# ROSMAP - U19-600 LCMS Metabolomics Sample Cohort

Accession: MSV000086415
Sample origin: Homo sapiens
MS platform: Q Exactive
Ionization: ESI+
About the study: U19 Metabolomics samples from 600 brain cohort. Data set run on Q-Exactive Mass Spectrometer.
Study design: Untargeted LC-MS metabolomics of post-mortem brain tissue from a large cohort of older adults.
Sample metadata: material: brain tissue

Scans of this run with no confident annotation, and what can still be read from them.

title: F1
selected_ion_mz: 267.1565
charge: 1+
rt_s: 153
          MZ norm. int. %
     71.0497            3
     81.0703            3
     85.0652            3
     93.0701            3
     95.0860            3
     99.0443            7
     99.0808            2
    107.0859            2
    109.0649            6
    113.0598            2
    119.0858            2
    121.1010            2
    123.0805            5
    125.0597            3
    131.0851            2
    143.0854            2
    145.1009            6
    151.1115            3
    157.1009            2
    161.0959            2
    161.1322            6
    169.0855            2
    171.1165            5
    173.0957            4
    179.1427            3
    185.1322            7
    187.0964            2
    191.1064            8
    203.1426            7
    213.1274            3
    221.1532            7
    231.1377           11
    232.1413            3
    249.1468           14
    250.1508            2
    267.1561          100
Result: Ion C13H24NaO4+, likely [M+Na]+ of C13H24O4; structure open. This scan alone may not settle the call.
Peaks: 267.1561 C13H24NaO4+ (precursor); 249.1468 C13H22NaO3+ (loss of H2O); 187.0964 C9H15O4+ (loss of C4H9Na); 179.1427 C12H19O+ (loss of CH5NaO3); 171.1165 C13H15+ (loss of H9NaO4); 169.0855 C9H13O3+ (loss of C4H11NaO); 161.1322 C12H17+ (loss of CH7NaO4); 161.0959 C11H13O+ (loss of C2H11NaO3); 157.1009 C12H13+ (loss of CH11NaO4); 151.1115 C10H15O+ (loss of C3H9NaO3); 145.1009 C11H13+ (loss of C2H11NaO4); 143.0854 C11H11+ (loss of C2H13NaO4); 131.0851 C10H11+ (loss of C3H13NaO4); 125.0597 C7H9O2+ (loss of C6H15NaO2); 123.0805 C8H11O+ (loss of C5H13NaO3); 121.1010 C9H13+ (loss of C4H11NaO4); 119.0858 C9H11+ (loss of C4H13NaO4); 113.0598 C6H9O2+ (loss of C7H15NaO2); 109.0649 C7H9O+ (loss of C6H15NaO3); 107.0859 C8H11+ (loss of C5H13NaO4); 99.0808 C6H11O+ (loss of C7H13NaO3); 99.0443 C5H7O2+ (loss of C8H17NaO2); 95.0860 C7H11+ (loss of C6H13NaO4); 93.0701 C7H9+ (loss of C6H15NaO4); 85.0652 C5H9O+ (loss of C8H15NaO3); 81.0703 C6H9+ (loss of C7H15NaO4); 71.0497 C4H7O+ (loss of C9H17NaO3)

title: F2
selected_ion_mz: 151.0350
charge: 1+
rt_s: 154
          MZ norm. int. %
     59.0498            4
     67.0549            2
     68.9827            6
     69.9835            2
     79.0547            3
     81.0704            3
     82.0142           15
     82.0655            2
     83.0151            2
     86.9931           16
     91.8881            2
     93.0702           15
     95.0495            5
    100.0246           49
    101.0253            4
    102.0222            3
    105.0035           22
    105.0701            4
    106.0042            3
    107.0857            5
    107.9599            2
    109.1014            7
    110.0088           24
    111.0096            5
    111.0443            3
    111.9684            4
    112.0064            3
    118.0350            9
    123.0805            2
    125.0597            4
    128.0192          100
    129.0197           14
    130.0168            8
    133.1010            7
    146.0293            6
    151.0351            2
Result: Probably not a sample metabolite as such: magnesium adduct ion, MgC5H7N2O2+.

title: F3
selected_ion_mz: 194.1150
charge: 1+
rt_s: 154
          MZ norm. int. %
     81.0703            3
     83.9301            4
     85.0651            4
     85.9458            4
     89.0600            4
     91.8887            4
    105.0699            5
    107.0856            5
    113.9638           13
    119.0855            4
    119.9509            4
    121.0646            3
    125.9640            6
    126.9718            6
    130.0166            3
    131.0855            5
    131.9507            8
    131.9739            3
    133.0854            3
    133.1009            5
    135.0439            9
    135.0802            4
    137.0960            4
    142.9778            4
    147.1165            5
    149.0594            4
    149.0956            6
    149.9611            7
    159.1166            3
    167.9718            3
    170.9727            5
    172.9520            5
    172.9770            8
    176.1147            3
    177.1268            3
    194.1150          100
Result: Reads as inorganic or metal-containing ion. This scan alone may not settle the call.

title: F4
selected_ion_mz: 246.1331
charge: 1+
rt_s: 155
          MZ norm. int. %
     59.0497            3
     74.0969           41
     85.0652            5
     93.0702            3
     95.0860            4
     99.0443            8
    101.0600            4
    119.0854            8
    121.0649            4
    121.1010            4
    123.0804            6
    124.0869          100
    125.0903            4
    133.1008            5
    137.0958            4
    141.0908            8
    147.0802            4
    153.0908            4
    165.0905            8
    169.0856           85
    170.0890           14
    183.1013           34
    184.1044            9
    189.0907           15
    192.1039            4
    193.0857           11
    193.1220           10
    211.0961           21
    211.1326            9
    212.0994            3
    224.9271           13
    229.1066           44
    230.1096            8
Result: Composition C11H20NO5+; not identified further.
Peaks: 229.1066 C11H17O5+ (loss of NH3); 211.0961 C11H15O4+ (loss of H2O + NH3); 193.0857 C11H13O3+ (loss of 2 H2O + NH3); 183.1013 C10H15O3+ (loss of CH5NO2); 169.0856 C9H13O3+ (loss of C2H7NO2); 165.0905 C10H13O2+ (loss of CH7NO3); 153.0908 C9H13O2+ (loss of C2H7NO3); 141.0908 C8H13O2+ (loss of C3H7NO3); 137.0958 C9H13O+ (loss of C2H7NO4); 133.1008 C10H13+ (loss of CH7NO5); 123.0804 C8H11O+ (loss of C3H9NO4); 121.0649 C8H9O+ (loss of C3H11NO4); 119.0854 C9H11+ (loss of C2H9NO5); 101.0600 C5H9O2+ (loss of C6H11NO3); 99.0443 C5H7O2+ (loss of C6H13NO3); 95.0860 C7H11+ (loss of C4H9NO5); 85.0652 C5H9O+ (loss of C6H11NO4)

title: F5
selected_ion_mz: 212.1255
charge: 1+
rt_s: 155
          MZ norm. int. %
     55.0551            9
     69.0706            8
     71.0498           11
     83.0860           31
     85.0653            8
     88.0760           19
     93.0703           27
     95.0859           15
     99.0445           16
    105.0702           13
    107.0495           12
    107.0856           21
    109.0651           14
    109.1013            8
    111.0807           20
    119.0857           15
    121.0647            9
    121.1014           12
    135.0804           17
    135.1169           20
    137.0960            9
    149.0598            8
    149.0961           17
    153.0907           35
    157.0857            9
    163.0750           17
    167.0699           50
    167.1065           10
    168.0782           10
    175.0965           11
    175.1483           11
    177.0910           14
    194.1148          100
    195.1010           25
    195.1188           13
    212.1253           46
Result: Losses from the precursor: H2O to 194.1148. Low-mass fragments fit 88.0760 C4H10NO+, 85.0653 C5H9O+, 83.0860 C6H11+.

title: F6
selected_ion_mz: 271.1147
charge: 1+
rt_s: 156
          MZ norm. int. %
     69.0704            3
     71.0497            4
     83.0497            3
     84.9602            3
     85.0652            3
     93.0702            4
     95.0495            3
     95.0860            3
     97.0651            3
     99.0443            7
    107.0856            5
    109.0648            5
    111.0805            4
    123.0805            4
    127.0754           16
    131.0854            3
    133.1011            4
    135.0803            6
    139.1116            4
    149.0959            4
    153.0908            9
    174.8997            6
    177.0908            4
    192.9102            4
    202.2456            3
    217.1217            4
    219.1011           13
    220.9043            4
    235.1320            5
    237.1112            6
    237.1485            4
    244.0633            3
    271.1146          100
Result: A weak lead: MG 8:1;O2, C11H20O6, [M+Na]+. This ion alone may not settle the call.
Peaks: 271.1146 C11H20NaO6+ (precursor); 177.0908 C11H13O2+ (loss of H7NaO4); 153.0908 C9H13O2+ (loss of C2H7NaO4); 149.0959 C10H13O+ (loss of CH7NaO5); 139.1116 C9H15O+ (loss of C2H5NaO5); 135.0803 C9H11O+ (loss of C2H9NaO5); 133.1011 C10H13+ (loss of CH7NaO6); 131.0854 C10H11+ (loss of CH9NaO6); 127.0754 C7H11O2+ (loss of C4H9NaO4); 123.0805 C8H11O+ (loss of C3H9NaO5); 111.0805 C7H11O+ (loss of C4H9NaO5); 109.0648 C7H9O+ (loss of C4H11NaO5); 107.0856 C8H11+ (loss of C3H9NaO6); 99.0443 C5H7O2+ (loss of C6H13NaO4); 97.0651 C6H9O+ (loss of C5H11NaO5); 95.0860 C7H11+ (loss of C4H9NaO6); 95.0495 C6H7O+ (loss of C5H13NaO5); 93.0702 C7H9+ (loss of C4H11NaO6); 85.0652 C5H9O+ (loss of C6H11NaO5); 83.0497 C5H7O+ (loss of C6H13NaO5); 71.0497 C4H7O+; 69.0704 C5H9+

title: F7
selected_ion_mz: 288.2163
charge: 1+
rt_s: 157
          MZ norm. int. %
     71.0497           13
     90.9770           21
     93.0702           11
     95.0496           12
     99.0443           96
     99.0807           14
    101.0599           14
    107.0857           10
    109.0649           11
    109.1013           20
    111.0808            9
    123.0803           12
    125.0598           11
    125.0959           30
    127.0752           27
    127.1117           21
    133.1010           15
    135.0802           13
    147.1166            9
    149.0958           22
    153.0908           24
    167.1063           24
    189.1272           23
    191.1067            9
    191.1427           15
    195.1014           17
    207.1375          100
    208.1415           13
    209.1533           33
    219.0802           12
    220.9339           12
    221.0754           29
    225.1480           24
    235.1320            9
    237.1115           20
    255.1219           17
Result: Ion C15H30NO4+, likely [M+NH4]+ of C15H26O4; structure open.
Peaks: 225.1480 C13H21O3+ (loss of C2H9NO); 209.1533 C13H21O2+ (loss of C2H9NO2); 207.1375 C13H19O2+ (loss of C2H11NO2); 191.1427 C13H19O+ (loss of C2H11NO3); 189.1272 C13H17O+ (loss of C2H13NO3); 153.0908 C9H13O2+ (loss of C6H17NO2); 149.0958 C10H13O+ (loss of C5H17NO3); 147.1166 C11H15+ (loss of C4H15NO4); 135.0802 C9H11O+ (loss of C6H19NO3); 133.1010 C10H13+ (loss of C5H17NO4); 127.1117 C8H15O+ (loss of C7H15NO3); 127.0752 C7H11O2+ (loss of C8H19NO2); 125.0959 C8H13O+ (loss of C7H17NO3); 125.0598 C7H9O2+ (loss of C8H21NO2); 123.0803 C8H11O+ (loss of C7H19NO3); 111.0808 C7H11O+ (loss of C8H19NO3); 109.1013 C8H13+ (loss of C7H17NO4); 109.0649 C7H9O+ (loss of C8H21NO3); 107.0857 C8H11+ (loss of C7H19NO4); 101.0599 C5H9O2+ (loss of C10H21NO2); 99.0807 C6H11O+ (loss of C9H19NO3); 99.0443 C5H7O2+ (loss of C10H23NO2); 95.0496 C6H7O+ (loss of C9H23NO3); 93.0702 C7H9+ (loss of C8H21NO4); 71.0497 C4H7O+

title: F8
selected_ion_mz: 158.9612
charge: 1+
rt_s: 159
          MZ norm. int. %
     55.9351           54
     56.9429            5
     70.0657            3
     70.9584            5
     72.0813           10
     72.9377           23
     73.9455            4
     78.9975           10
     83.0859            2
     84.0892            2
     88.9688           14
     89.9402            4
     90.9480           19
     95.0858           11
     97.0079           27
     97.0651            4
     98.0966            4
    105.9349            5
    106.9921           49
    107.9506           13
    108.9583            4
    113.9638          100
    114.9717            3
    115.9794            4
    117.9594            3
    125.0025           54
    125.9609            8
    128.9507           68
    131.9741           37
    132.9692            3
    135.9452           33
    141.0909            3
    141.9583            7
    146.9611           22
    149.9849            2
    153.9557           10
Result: Reads as inorganic or metal-containing ion.
